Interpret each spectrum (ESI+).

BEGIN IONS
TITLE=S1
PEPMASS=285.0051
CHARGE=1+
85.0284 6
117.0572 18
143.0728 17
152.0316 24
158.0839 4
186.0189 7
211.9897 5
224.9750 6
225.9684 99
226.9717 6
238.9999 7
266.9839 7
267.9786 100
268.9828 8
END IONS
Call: Precursor loses NH3 to 267.9786. By mass alone: 85.0284 C4H5O2+. It comes off at 2.7 min.

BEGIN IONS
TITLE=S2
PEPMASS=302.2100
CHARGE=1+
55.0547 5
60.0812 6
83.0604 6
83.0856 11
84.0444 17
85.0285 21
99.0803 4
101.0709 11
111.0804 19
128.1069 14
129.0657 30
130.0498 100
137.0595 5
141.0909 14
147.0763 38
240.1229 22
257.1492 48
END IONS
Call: By mass alone: 141.0909 C8H13O2+, 128.1069 C7H14NO+, 111.0804 C7H11O+, 101.0709 C4H9N2O+, 85.0285 C4H5O2+, 84.0444 C4H6NO+, 83.0856 C6H11+, 83.0604 C4H7N2+, 60.0812 C3H10N+, 55.0547 C4H7+. Commonly read as 85.0285 (the acylcarnitine marker), 84.0444 (glutamate or glutamine fragment), though other structures fit. It comes off at 2.6 min.

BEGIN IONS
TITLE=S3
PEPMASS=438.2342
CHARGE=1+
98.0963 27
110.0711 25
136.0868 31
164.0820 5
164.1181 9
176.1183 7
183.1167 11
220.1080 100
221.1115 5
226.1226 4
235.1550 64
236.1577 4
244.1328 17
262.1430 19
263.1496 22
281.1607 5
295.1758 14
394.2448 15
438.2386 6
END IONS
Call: Ranked ion formulas (unconfirmed): C20H32N5O6+ (97% of fragment height). Precursor loses CO2 to 394.2448, C8H13NO5 to 235.1550. By mass alone: 164.1181 C9H14N3+, 136.0868 C7H10N3+, 110.0711 C5H8N3+, 98.0963 C6H12N+. Commonly read as 110.0711 (histidine immonium), though other structures fit. It comes off at 2.6 min.

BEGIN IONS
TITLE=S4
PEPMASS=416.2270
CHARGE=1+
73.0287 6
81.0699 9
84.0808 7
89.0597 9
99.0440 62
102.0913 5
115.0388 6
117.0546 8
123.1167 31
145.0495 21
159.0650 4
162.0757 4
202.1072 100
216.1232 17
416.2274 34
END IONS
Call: Tentative composition C20H34NO8+. It comes off at 2.6 min.
Annotated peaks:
- 416.2274: precursor
- 216.1232: C10H18NO4+
- 202.1072: C9H16NO4+
- 162.0757: C6H12NO4+
- 159.0650: C7H11O4+
- 145.0495: C6H9O4+
- 123.1167: C9H15+
- 117.0546: C5H9O3+
- 115.0388: C5H7O3+
- 102.0913: C5H12NO+
- 99.0440: C5H7O2+
- 89.0597: C4H9O2+
- 84.0808: C5H10N+
- 81.0699: C6H9+
- 73.0287: C3H5O2+

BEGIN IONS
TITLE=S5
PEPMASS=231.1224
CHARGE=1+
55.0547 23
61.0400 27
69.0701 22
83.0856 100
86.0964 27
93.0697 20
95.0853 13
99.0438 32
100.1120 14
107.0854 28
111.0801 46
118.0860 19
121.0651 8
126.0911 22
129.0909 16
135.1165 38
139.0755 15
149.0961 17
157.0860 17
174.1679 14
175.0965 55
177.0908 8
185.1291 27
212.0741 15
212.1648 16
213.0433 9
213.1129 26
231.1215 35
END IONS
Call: Precursor loses H2O to 213.1129, C6H10O5 to 69.0701. By mass alone: 157.0860 C8H13O3+, 129.0909 C7H13O2+, 126.0911 C7H12NO+, 107.0854 C8H11+, 100.1120 C6H14N+, 99.0438 C5H7O2+, 95.0853 C7H11+, 93.0697 C7H9+, 86.0964 C5H12N+, 83.0856 C6H11+, 69.0701 C5H9+, 55.0547 C4H7+. Commonly read as 86.0964 (leucine or isoleucine immonium), though other structures fit. It comes off at 2.7 min.

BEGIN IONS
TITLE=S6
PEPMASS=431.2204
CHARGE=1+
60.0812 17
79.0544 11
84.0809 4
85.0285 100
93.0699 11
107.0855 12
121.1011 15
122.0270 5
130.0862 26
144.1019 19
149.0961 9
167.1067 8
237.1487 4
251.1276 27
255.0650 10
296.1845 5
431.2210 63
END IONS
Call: Tentative composition C20H35N2O6S+. It comes off at 2.7 min.
Annotated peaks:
- 431.2210: precursor
- 296.1845: C16H26NO4+
- 255.0650: C7H15N2O6S+
- 251.1276: C14H19O4+
- 237.1487: C14H21O3+
- 167.1067: C10H15O2+
- 149.0961: C10H13O+
- 144.1019: C7H14NO2+
- 130.0862: C6H12NO2+
- 122.0270: C3H8NO2S+
- 121.1011: C9H13+
- 107.0855: C8H11+
- 93.0699: C7H9+
- 85.0285: C4H5O2+
- 84.0809: C5H10N+
- 79.0544: C6H7+
- 60.0812: C3H10N+

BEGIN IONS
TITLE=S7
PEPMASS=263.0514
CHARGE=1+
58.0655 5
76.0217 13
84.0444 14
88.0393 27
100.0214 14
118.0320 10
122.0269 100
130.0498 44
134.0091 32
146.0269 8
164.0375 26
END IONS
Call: Tentatively N-Acetyl-S-(N-allylthiocarbamoyl)-cysteine, C=CCNC(=S)SCC(NC(C)=O)C(=O)O (C9H14N2O3S2, [M+H]+). Class: Carboxylic acids and derivatives. This scan alone may not settle the call. It comes off at 2.7 min.
Candidates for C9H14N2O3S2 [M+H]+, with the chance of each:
- 0.62 N-Acetyl-S-(N-allylthiocarbamoyl)-cysteine, C=CCNC(=S)SCC(NC(C)=O)C(=O)O
- 0.38 something else
Annotated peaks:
- 164.0375: C5H10NO3S+ (loss of C4H5NS)
- 146.0269: C5H8NO2S+
- 134.0091: C4H8NS2+
- 130.0498: C5H8NO3+
- 122.0269: C3H8NO2S+
- 118.0320: C4H8NOS+
- 100.0214: C4H6NS+
- 88.0393: C3H6NO2+
- 84.0444: C4H6NO+
- 76.0217: C2H6NS+
- 58.0655: C3H8N+

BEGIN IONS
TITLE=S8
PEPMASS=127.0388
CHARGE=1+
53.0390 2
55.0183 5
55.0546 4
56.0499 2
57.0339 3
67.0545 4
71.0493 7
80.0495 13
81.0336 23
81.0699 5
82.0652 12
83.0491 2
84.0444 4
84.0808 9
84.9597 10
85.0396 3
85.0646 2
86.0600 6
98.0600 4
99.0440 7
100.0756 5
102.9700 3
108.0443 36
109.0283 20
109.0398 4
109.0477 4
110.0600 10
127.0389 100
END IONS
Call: Precursor loses H2O to 109.0283, CO to 99.0440, CH2O2 to 81.0336. By mass alone: 109.0283 C6H5O2+, 99.0440 C5H7O2+, 85.0396 C3H5N2O+, 83.0491 C5H7O+, 81.0336 C5H5O+, 71.0493 C4H7O+, 67.0545 C5H7+, 57.0339 C3H5O+, 55.0546 C4H7+, 55.0183 C3H3O+, 53.0390 C4H5+. It comes off at 2.7 min.

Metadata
Source: Homo sapiens
Mass spectrometer: Q Exactive
Study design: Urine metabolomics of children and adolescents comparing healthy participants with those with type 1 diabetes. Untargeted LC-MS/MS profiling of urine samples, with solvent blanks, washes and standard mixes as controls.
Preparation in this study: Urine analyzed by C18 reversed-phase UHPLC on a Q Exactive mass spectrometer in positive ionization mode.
Material: urine
Clinical group: healthy
Method: C18 RP-UHPLC positive mode, Q Exactive
Title: SEED Grants - - Urine
